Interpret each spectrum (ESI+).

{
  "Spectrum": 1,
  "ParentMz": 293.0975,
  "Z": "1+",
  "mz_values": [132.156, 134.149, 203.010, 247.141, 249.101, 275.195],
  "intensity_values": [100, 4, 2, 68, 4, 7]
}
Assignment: Ion formula probably C10H17N2O8+. Another ion of the same compound would help confirm this. Some main peaks are unassigned, so the spectrum may be mixed. Retention time: 233 s.

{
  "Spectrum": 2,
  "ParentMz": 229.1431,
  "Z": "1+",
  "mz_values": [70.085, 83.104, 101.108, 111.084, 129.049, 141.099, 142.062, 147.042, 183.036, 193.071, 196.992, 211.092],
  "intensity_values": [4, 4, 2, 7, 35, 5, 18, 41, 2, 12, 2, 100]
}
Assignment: Ion formula probably C12H21O4+. A better scan would help confirm this. Some main peaks are unassigned, so the spectrum may be mixed. Retention time: 233 s.

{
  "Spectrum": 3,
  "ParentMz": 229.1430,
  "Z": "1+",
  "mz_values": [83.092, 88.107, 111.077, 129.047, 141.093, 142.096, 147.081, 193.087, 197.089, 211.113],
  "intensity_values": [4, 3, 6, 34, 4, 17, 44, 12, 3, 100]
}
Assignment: Ion formula probably C12H21O4+. A better scan would help confirm this. Some main peaks are unassigned, so the spectrum may be mixed. Retention time: 234 s.

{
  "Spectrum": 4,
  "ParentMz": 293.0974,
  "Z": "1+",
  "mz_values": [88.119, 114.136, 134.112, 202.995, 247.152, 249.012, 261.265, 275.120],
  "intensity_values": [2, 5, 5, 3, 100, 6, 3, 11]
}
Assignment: Ion formula probably C10H17N2O8+. Another ion of the same compound would help confirm this. Some main peaks are unassigned, so the spectrum may be mixed. Retention time: 235 s.

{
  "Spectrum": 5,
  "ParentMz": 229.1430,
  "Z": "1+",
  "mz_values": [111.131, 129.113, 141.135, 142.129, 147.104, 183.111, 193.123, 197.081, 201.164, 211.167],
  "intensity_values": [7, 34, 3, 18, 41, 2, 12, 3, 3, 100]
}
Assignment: Ion formula probably C12H21O4+. A better scan would help confirm this. Some main peaks are unassigned, so the spectrum may be mixed. Retention time: 235 s.

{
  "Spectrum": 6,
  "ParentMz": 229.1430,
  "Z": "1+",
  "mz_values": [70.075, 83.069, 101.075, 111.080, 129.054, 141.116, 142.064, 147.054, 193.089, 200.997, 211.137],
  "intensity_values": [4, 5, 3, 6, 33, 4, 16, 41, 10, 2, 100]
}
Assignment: Ion formula probably C12H21O4+. A better scan would help confirm this. Some main peaks are unassigned, so the spectrum may be mixed. Retention time: 236 s.

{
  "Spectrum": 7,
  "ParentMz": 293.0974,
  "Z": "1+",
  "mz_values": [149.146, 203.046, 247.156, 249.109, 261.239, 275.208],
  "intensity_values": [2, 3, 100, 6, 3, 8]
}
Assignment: Ion formula probably C10H17N2O8+. Another ion of the same compound would help confirm this. Some main peaks are unassigned, so the spectrum may be mixed. Retention time: 237 s.

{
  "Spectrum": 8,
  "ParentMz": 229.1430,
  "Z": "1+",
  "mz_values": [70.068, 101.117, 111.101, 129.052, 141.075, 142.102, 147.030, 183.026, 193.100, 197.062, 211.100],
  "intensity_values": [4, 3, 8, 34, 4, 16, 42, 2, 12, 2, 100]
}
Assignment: Ion formula probably C12H21O4+. A better scan would help confirm this. Some main peaks are unassigned, so the spectrum may be mixed. Retention time: 237 s.

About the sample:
Organism or sample type: Homo sapiens
Instrument: LTQ Orbitrap Velos (Thermo Scientific)
Study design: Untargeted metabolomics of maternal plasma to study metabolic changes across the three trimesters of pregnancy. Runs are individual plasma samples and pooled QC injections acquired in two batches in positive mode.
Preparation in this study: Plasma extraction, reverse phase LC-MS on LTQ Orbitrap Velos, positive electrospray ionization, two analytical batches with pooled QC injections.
This injection: material: maternal plasma
Study: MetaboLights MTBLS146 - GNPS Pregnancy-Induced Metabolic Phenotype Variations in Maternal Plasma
